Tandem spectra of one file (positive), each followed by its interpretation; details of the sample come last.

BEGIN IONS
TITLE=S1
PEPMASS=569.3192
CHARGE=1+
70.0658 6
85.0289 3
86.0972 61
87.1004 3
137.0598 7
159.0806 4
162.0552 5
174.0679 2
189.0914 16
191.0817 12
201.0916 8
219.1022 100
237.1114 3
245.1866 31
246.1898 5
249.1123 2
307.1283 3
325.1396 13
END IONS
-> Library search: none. No confident formula. Small ions: 86.0972 C5H12N+, 70.0658 C4H8N+. Eluted at 7.1 min.

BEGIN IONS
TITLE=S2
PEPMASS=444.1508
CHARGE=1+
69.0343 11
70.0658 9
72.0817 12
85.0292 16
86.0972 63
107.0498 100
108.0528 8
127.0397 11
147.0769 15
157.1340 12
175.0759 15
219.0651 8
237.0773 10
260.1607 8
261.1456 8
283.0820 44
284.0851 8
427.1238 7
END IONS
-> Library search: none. No confident formula. Small ions: 157.1340 C8H17N2O+, 147.0769 C5H11N2O3+, 127.0397 C6H7O3+, 107.0498 C7H7O+, 86.0972 C5H12N+, 85.0292 C4H5O2+, 72.0817 C4H10N+, 70.0658 C4H8N+, 69.0343 C4H5O+. Eluted at 7.1 min.

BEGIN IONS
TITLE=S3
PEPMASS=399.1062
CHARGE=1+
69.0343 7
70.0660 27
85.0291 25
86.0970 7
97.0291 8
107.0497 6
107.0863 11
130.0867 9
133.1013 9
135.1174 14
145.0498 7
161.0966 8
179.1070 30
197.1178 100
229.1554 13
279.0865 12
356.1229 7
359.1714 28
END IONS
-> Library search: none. No confident formula. Small ions: 161.0966 C11H13O+, 135.1174 C10H15+, 130.0867 C6H12NO2+, 107.0863 C8H11+, 107.0497 C7H7O+, 97.0291 C5H5O2+, 86.0970 C5H12N+, 85.0291 C4H5O2+, 70.0660 C4H8N+, 69.0343 C4H5O+. Eluted at 7.2 min.

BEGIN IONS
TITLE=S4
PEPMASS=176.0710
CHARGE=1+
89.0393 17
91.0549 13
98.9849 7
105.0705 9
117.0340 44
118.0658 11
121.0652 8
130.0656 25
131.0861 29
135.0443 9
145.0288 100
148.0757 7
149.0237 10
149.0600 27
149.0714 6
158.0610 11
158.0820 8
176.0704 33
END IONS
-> [M+H-H2O]+ of C10H11NO3; probably Ferulamide, COc1cc(C=CC(N)=O)ccc1O or a near isomer. Eluted at 7.2 min.
Chance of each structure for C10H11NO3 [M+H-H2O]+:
  0.12 Ferulamide, COc1cc(C=CC(N)=O)ccc1O
  0.88 other
Peaks:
  176.0704: precursor
  158.0610: C10H8NO+ (H2O lost)
  149.0600: C9H9O2+ (HCN lost)
  148.0757: C9H10NO+ (CO lost)
  145.0288: C9H5O2+ (CH5N lost)
  135.0443: C8H7O2+ (C2H3N lost)
  130.0656: C9H8N+ (CH2O2 lost)
  121.0652: C8H9O+ (C2HNO lost)
  118.0658: C8H8N+ (C2H2O2 lost)
  117.0340: C8H5O+ (C2H5NO lost)
  105.0705: C8H9+ (C2HNO2 lost)
  91.0549: C7H7+ (C3H3NO2 lost)
  89.0393: C7H5+ (C3H5NO2 lost)

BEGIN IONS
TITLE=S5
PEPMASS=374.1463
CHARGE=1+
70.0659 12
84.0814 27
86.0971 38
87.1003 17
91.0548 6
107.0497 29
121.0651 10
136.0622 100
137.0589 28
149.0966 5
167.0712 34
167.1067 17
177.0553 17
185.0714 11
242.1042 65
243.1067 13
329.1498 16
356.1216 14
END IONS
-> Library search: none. Candidate ion formulas, none certain: C17H20N5O5+ (87% of fragment height). Mass differences fit C5H8O4 to 242.1042. Small ions: 149.0966 C10H13O+, 136.0622 C5H6N5+, 121.0651 C8H9O+, 107.0497 C7H7O+, 91.0548 C7H7+, 86.0971 C5H12N+, 84.0814 C5H10N+, 70.0659 C4H8N+. Eluted at 7.2 min.

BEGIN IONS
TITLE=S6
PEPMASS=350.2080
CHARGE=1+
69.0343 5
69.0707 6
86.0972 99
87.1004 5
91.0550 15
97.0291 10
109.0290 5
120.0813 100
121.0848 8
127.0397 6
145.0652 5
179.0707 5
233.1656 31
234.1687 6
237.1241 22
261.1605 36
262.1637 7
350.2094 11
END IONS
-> [M+H]+ of C18H27N3O4; a weak lead is Ile-Phe-Ala, CCC(C)C(N)C(=O)NC(Cc1ccccc1)C(=O)NC(C)C(=O)O or something close to it. Eluted at 7.2 min.
Chance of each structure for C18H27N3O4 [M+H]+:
  0.29 Ile-Phe-Ala, CCC(C)C(N)C(=O)NC(Cc1ccccc1)C(=O)NC(C)C(=O)O
  0.71 other
Peaks:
  350.2094: precursor
  261.1605: C15H21N2O2+ (C3H7NO2 lost)
  237.1241: C12H17N2O3+
  233.1656: C14H21N2O+
  179.0707: C10H11O3+
  145.0652: C10H9O+
  127.0397: C6H7O3+
  120.0813: C8H10N+
  109.0290: C6H5O2+
  97.0291: C5H5O2+
  91.0550: C7H7+
  86.0972: C5H12N+
  69.0707: C5H9+
  69.0343: C4H5O+

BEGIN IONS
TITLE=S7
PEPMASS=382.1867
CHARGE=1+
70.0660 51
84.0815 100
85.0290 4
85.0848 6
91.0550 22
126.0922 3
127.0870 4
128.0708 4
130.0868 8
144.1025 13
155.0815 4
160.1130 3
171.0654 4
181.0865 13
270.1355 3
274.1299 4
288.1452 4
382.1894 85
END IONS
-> Best ion formula, uncertain: C19H28NO7+. Eluted at 7.1 min.
Peaks:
  382.1894: precursor
  288.1452: C13H22NO6+ (C6H6O lost)
  274.1299: C12H20NO6+
  181.0865: C10H13O3+
  171.0654: C8H11O4+
  144.1025: C7H14NO2+
  130.0868: C6H12NO2+
  91.0550: C7H7+
  84.0815: C5H10N+
  70.0660: C4H8N+

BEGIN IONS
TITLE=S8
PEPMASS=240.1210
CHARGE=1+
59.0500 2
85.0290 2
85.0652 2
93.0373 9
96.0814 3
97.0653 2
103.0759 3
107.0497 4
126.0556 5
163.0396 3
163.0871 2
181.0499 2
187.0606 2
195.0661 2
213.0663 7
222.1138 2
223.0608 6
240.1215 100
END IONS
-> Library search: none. No confident formula. Small ions: 163.0871 C9H11N2O+, 103.0759 C5H11O2+, 97.0653 C6H9O+, 96.0814 C6H10N+, 85.0652 C5H9O+, 85.0290 C4H5O2+, 59.0500 C3H7O+. Eluted at 7.1 min.

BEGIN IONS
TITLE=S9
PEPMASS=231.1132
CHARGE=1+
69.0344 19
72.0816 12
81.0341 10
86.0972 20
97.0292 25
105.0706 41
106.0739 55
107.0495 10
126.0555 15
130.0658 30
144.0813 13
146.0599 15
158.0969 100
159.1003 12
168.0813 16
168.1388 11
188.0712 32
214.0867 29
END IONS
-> [M+H]+ of C13H14N2O2, probably Tetrahydroharman-3-carboxylic acid, CC1NC(C(=O)O)Cc2c1[nH]c1ccccc21. Eluted at 7.1 min.
Chance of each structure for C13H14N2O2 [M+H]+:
  0.83 Tetrahydroharman-3-carboxylic acid, CC1NC(C(=O)O)Cc2c1[nH]c1ccccc21
  0.17 other
Peaks:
  214.0867: C13H12NO2+ (NH3 lost)
  188.0712: C11H10NO2+ (C2H5N lost)
  168.0813: C12H10N+ (CH5NO2 lost)
  158.0969: C11H12N+ (C2H3NO2 lost)
  146.0599: C9H8NO+ (C4H7NO lost)
  144.0813: C10H10N+ (C3H5NO2 lost)
  130.0658: C9H8N+ indolylmethyl (quinolinium)
  126.0555: C6H8NO2+
  107.0495: C7H7O+
  105.0706: C8H9+
  97.0292: C5H5O2+
  81.0341: C5H5O+
  72.0816: C4H10N+
  69.0344: C4H5O+

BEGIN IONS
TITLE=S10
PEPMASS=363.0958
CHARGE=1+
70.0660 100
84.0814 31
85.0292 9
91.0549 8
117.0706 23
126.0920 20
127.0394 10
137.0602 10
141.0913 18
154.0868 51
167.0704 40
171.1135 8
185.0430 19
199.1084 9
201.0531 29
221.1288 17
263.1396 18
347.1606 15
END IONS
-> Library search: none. No confident formula. Small ions: 171.1135 C8H15N2O2+, 154.0868 C8H12NO2+, 141.0913 C8H13O2+, 127.0394 C6H7O3+, 126.0920 C7H12NO+, 117.0706 C9H9+, 91.0549 C7H7+, 85.0292 C4H5O2+, 84.0814 C5H10N+, 70.0660 C4H8N+. Eluted at 7.2 min.

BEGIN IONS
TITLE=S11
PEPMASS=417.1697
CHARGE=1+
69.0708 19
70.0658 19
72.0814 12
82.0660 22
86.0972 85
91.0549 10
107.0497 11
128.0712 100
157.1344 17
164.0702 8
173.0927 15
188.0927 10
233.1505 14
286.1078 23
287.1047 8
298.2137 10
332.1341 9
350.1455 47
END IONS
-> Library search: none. No confident formula. Small ions: 173.0927 C7H13N2O3+, 157.1344 C8H17N2O+, 128.0712 C6H10NO2+, 107.0497 C7H7O+, 91.0549 C7H7+, 86.0972 C5H12N+, 82.0660 C5H8N+, 72.0814 C4H10N+, 70.0658 C4H8N+, 69.0708 C5H9+. Eluted at 7.1 min.

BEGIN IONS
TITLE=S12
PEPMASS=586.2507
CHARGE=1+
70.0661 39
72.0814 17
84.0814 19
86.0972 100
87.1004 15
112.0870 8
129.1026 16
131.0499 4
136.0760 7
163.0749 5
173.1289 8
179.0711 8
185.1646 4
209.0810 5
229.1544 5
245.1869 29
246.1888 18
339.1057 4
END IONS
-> The ion is C27H40NO13+. This scan alone may not settle the call. Eluted at 7.1 min.
Peaks:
  209.0810: C11H13O4+
  179.0711: C10H11O3+
  131.0499: C9H7O+

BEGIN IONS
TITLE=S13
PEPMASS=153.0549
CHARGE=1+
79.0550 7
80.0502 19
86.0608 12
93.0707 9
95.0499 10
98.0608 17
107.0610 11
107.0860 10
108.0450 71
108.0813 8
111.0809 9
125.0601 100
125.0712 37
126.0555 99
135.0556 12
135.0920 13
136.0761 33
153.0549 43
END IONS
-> Likely formula C8H8O3 ([M+H]+, ion C8H9O3+). Some main peaks are unassigned, so the spectrum may be mixed. Eluted at 7.1 min.

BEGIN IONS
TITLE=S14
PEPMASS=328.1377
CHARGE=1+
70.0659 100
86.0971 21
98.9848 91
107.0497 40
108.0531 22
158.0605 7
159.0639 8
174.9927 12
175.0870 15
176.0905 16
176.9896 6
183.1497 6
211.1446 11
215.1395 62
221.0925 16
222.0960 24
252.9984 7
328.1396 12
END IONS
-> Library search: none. No confident formula. Small ions: 158.0605 C10H8NO+, 107.0497 C7H7O+, 86.0971 C5H12N+, 70.0659 C4H8N+. Eluted at 7.1 min.

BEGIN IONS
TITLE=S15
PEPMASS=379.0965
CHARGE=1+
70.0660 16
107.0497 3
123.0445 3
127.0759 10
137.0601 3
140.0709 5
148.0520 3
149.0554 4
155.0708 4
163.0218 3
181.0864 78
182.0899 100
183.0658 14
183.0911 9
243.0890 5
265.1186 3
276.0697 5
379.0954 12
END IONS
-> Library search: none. No confident formula. Small ions: 127.0759 C7H11O2+, 70.0660 C4H8N+. Eluted at 7.1 min.

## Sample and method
Organism or sample type: Cyrtopodium glutiniferum
MS platform: Q Exactive Plus
Study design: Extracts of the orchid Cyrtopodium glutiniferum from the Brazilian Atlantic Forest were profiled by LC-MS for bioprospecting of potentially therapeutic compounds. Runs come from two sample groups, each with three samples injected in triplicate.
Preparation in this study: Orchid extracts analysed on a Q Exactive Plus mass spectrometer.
Project: Cyrtopodium glutiniferum Atlantic Forest
